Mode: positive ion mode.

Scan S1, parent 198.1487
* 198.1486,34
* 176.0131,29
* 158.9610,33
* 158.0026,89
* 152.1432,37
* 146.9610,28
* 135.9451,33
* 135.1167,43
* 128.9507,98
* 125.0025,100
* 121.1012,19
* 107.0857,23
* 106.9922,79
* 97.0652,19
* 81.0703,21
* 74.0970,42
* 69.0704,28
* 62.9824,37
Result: Tentative composition C11H20NO2+. A better scan would help confirm this. Much of the strong signal is not assigned to this ion. RT = 193 s

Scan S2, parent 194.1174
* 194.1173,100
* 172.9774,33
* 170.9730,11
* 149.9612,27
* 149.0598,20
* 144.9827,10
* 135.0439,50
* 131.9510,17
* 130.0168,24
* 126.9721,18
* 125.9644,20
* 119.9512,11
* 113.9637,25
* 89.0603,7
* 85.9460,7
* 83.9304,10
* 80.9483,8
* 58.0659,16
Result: Composition C11H16NO2+; not identified further. A better scan would help confirm this. Much of the strong signal is not assigned to this ion. RT = 191 s

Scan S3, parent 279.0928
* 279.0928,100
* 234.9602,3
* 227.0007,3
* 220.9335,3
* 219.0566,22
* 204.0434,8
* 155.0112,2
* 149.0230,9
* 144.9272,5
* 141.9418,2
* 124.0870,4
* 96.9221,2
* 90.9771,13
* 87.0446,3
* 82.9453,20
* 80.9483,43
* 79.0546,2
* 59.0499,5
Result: Composition C18H16OP+; not identified further. A better scan would help confirm this. RT = 193 s

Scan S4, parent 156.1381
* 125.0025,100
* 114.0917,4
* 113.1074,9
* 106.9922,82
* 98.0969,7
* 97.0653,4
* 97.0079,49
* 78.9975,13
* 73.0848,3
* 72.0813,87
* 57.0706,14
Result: Likely formula C9H17NO ([M+H]+, ion C9H18NO+). Much of the strong signal is not assigned to this ion. RT = 191 s

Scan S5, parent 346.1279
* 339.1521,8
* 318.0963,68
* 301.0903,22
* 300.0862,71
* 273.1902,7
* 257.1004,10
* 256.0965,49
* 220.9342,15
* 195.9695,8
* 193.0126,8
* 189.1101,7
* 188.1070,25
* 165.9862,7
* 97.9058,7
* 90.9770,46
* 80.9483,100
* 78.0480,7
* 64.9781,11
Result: Composition C18H20NO6+; not identified further. A better scan would help confirm this. RT = 191 s

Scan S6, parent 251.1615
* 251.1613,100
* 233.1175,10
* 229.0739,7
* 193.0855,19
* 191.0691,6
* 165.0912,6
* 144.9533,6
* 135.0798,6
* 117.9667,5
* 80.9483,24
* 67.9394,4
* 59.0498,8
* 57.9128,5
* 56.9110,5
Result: Tentative composition C13H24NaO3+. This ion alone may not settle the call. RT = 190 s

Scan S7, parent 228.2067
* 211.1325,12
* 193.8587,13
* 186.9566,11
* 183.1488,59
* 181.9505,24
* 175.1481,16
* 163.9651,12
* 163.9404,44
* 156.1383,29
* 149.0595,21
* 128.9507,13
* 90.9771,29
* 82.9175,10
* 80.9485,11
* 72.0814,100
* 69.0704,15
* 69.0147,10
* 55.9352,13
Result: Tentative composition C12H26N3O+. A better scan would help confirm this. RT = 191 s

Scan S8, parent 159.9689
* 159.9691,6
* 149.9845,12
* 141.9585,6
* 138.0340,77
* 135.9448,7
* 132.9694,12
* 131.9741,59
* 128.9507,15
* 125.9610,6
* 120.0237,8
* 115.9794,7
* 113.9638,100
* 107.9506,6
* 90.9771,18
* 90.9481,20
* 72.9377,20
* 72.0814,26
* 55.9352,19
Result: Reads as inorganic or metal-containing ion. RT = 190 s

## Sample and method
Acquired on: Q Exactive
Run type: pooled QC
Dataset: U19 ADNI Go Baseline Metabolomic Samples
